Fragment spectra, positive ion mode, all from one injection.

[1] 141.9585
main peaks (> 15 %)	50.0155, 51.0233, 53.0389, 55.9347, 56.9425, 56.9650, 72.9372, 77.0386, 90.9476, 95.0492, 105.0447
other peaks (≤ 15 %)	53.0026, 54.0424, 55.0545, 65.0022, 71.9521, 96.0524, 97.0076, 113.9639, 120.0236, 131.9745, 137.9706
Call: Probably not a sample metabolite as such: iron adduct ion, FeC3H4NO2+. Estimated probability 0.97. Elutes at 439 s.

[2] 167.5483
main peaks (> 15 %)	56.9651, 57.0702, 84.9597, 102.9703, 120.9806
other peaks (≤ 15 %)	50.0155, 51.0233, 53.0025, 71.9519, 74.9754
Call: Reads as inorganic or metal-containing ion. Estimated probability 0.80. Elutes at 440 s.

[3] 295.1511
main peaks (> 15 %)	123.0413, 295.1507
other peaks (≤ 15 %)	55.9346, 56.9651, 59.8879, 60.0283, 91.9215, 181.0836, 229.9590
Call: Ion formula probably C14H24NaO5+. Estimated probability 0.52. Elutes at 441 s.
Fragment ions: 123.0413: C5H8NaO2+ loss of C9H16O3; 181.0836: C8H14NaO3+ loss of C6H10O2; 295.1507: precursor

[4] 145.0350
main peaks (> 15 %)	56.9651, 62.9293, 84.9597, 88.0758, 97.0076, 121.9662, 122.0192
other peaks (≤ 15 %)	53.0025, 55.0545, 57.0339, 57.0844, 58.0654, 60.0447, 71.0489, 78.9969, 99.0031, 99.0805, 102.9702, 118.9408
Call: Not annotated. Elutes at 442 s.

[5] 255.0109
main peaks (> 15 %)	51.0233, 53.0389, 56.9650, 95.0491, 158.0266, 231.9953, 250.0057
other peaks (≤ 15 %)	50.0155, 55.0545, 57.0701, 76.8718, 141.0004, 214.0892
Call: Small ions: 53.0389 C4H5+, 51.0233 C4H3+. Elutes at 442 s.

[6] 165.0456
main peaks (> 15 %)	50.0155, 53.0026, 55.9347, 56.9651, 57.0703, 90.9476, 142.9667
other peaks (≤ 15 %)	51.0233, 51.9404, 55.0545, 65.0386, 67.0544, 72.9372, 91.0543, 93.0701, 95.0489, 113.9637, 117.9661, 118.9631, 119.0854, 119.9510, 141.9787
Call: Small ions: 91.0543 C7H7+, 65.0386 C5H5+, 51.0233 C4H3+. Elutes at 443 s.

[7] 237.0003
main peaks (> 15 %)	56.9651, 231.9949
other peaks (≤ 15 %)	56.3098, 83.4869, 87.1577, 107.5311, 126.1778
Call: Reads as inorganic or metal-containing ion. A better scan would help confirm this. Estimated probability 0.78. Elutes at 443 s.

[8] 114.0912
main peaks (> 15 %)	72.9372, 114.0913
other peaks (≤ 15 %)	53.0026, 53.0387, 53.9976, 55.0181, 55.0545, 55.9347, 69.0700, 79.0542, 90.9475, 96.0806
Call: Composition C6H12NO+; not identified further. Estimated probability 1.00. Elutes at 443 s.
Fragment ions: 53.0026: C3HO+ loss of C3H11N; 53.0387: C4H5+ loss of C2H7NO; 55.0181: C3H3O+ loss of C3H9N; 55.0545: C4H7+ loss of C2H5NO; 69.0700: C5H9+ loss of CH3NO; 79.0542: C6H7+ loss of H2O + NH3; 96.0806: C6H10N+ loss of H2O; 114.0913: precursor

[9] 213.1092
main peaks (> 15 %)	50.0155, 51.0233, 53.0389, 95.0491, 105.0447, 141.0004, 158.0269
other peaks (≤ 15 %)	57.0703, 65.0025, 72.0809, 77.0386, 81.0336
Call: Ranked ion formulas (unconfirmed): C7H13N6O2+ (score 0.23, explains 76%). Small ions: 105.0447 C6H5N2+, 57.0703 C4H9+. Elutes at 444 s.

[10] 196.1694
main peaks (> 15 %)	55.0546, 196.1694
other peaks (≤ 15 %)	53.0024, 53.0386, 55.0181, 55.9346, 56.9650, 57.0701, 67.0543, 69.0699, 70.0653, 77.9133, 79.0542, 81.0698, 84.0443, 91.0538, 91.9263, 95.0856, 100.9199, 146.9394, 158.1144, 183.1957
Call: C12H22NO+; most likely C12H21NO as [M+H]+. No structure assigned. Estimated probability 0.73. Elutes at 444 s.
Structure candidates for C12H21NO [M+H]+, most likely first: 5-[(E)-oct-1-enyl]pyrrolidin-2-one, CCCCCCC=CC1CCC(=O)N1, p=16%; something else, p=84%
Fragment ions: 53.0024: C3HO+ loss of C9H21N; 53.0386: C4H5+ loss of C8H17NO; 55.0181: C3H3O+ loss of C9H19N; 55.0546: C4H7+ loss of C8H15NO; 57.0701: C4H9+ loss of C8H13NO; 67.0543: C5H7+ loss of C7H15NO; 69.0699: C5H9+ loss of C7H13NO; 70.0653: C4H8N+ loss of C8H14O; 79.0542: C6H7+ loss of C6H15NO; 81.0698: C6H9+ loss of C6H13NO; 84.0443: C4H6NO+ loss of C8H16; 91.0538: C7H7+ loss of C5H15NO; 95.0856: C7H11+ loss of C5H11NO; 196.1694: precursor

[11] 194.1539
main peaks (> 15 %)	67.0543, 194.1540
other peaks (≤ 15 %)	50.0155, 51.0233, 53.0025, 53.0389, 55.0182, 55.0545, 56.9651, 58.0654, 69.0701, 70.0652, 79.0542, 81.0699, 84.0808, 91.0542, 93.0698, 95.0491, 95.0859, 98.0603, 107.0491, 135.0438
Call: Ion formula probably C12H20NO+. Estimated probability 0.75. Elutes at 445 s.
Fragment ions: 50.0155: C4H2+•; 51.0233: C4H3+ loss of C8H17NO; 53.0025: C3HO+ loss of C9H19N; 53.0389: C4H5+ loss of C8H15NO; 55.0182: C3H3O+ loss of C9H17N; 55.0545: C4H7+ loss of C8H13NO; 58.0654: C3H8N+ loss of C9H12O; 67.0543: C5H7+ loss of C7H13NO; 69.0701: C5H9+ loss of C7H11NO; 70.0652: C4H8N+ loss of C8H12O; 79.0542: C6H7+ loss of C6H13NO; 81.0699: C6H9+ loss of C6H11NO; 84.0808: C5H10N+ loss of C7H10O; 91.0542: C7H7+ loss of C5H13NO; 93.0698: C7H9+ loss of C5H11NO; 95.0491: C6H7O+ loss of C6H13N; 95.0859: C7H11+ loss of C5H9NO; 98.0603: C5H8NO+ loss of C7H12; 107.0491: C7H7O+ loss of C5H13N; 194.1540: precursor

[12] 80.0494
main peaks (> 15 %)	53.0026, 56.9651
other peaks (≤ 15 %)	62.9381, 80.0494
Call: Ion formula probably C5H6N+. A better scan would help confirm this. Much of the strong signal is not assigned to this ion. Elutes at 445 s.

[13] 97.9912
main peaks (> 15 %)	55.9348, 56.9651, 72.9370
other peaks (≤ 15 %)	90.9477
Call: Reads as inorganic or metal-containing ion. Estimated probability 0.80. Elutes at 446 s.

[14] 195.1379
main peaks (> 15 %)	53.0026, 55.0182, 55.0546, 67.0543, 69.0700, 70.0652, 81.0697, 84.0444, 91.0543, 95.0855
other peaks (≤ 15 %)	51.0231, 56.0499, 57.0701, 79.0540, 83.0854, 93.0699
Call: Small ions: 95.0855 C7H11+, 93.0699 C7H9+, 91.0543 C7H7+, 83.0854 C6H11+, 81.0697 C6H9+, 79.0540 C6H7+, 69.0700 C5H9+, 67.0543 C5H7+, 57.0701 C4H9+, 55.0546 C4H7+, 55.0182 C3H3O+, 51.0231 C4H3+. Often a marker: 91.0543 (benzyl or tropylium); isomers are possible. Elutes at 448 s.

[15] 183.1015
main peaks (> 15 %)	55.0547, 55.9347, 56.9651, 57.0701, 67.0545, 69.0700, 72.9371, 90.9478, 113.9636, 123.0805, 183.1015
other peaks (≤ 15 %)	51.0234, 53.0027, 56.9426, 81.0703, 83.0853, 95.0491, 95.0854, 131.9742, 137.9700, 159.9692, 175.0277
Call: Ion formula probably C10H15O3+. Much of the strong signal is not assigned to this ion. Elutes at 450 s.

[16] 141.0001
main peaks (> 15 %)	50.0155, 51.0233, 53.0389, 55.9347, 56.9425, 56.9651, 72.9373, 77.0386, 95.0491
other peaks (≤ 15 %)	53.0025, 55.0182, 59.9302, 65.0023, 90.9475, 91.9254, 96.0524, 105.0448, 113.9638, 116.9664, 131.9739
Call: Composition C6H5O2S+; not identified further. Much of the strong signal is not assigned to this ion. Elutes at 450 s.

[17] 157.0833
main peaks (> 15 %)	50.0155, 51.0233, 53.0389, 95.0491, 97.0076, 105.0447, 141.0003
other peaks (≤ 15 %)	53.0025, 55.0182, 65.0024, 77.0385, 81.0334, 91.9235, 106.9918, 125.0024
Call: Ion formula probably C6H14NaO3+. This spectrum alone may not be enough to confirm it. Elutes at 451 s.

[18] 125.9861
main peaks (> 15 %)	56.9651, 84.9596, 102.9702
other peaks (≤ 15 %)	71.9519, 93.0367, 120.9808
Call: Reads as inorganic or metal-containing ion. Estimated probability 0.80. Elutes at 452 s.

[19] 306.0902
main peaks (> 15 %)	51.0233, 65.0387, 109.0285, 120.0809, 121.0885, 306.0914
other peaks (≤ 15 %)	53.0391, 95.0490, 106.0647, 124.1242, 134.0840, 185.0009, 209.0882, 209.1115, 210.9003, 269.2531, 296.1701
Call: [M+H]+ of C14H15N3O3S, probably 4-[[4-(dimethylamino)phenyl]diazenyl]benzenesulfonic acid, CN(C)c1ccc(N=Nc2ccc(S(=O)(=O)O)cc2)cc1. Likely class: Organonitrogen compounds. Estimated probability 0.73. Elutes at 452 s.
Structure candidates for C14H15N3O3S [M+H]+, most likely first: 4-[[4-(dimethylamino)phenyl]diazenyl]benzenesulfonic acid, CN(C)c1ccc(N=Nc2ccc(S(=O)(=O)O)cc2)cc1, p=73%; something else, p=27%
Fragment ions: 51.0233: C4H3+; 53.0391: C4H5+; 65.0387: C5H5+; 95.0490: C6H7O+; 106.0647: C7H8N+; 109.0285: C6H5O2+ loss of C8H11N3OS; 120.0809: C8H10N+ loss of C6H6N2O3S; 121.0885: C8H11N+•; 134.0840: C8H10N2+•; 185.0009: C6H5N2O3S+ loss of C8H11N; 306.0914: precursor

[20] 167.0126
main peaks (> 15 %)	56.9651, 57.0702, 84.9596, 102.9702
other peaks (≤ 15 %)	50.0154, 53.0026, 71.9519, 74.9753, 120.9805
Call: Reads as inorganic or metal-containing ion. Estimated probability 0.80. Elutes at 452 s.

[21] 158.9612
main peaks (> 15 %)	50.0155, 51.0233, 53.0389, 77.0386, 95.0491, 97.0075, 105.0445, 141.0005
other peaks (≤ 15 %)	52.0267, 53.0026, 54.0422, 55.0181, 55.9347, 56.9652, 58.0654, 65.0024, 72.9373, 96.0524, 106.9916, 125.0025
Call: Unknown. Elutes at 452 s.

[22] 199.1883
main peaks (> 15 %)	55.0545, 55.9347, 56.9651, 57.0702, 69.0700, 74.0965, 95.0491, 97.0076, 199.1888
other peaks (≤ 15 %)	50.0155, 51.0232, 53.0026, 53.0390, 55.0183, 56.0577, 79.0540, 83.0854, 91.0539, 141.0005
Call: C12H24NO+; most likely C12H23NO as [M+H]+. No structure assigned. The selected precursor is its M+1 isotope peak. Estimated probability 0.92. Elutes at 453 s.

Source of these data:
Sample origin: Homo sapiens
MS platform: Q Exactive
This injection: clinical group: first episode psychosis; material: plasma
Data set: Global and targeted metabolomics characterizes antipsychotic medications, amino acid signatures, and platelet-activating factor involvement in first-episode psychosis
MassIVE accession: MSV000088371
